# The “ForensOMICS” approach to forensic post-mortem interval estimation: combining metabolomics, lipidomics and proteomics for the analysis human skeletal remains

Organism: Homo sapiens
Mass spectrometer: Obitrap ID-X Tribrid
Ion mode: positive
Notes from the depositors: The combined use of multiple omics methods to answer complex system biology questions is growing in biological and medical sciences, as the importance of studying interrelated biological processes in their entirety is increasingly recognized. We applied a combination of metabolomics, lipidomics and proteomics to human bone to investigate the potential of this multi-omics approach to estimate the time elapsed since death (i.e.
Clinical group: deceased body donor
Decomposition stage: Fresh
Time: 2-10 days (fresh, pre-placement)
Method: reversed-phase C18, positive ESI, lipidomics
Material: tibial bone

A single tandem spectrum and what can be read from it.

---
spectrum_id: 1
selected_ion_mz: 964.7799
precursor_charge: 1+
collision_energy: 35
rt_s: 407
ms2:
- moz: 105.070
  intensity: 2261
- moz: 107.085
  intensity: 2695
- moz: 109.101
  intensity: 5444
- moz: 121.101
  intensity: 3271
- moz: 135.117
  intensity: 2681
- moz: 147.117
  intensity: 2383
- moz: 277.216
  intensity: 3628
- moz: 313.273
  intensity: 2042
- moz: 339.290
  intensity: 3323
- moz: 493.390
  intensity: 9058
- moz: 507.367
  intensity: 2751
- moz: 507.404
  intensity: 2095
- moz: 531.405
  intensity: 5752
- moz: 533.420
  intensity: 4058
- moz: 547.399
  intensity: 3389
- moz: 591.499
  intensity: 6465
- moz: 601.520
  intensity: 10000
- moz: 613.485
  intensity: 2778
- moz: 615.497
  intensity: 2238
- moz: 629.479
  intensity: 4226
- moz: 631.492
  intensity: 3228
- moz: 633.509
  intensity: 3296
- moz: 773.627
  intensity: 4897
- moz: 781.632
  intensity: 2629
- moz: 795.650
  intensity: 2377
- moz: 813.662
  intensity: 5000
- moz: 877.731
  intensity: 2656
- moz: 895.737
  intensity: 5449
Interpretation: Small ions: 147.117 C11H15+, 109.101 C8H13+, 107.085 C8H11+, 105.070 C8H9+.
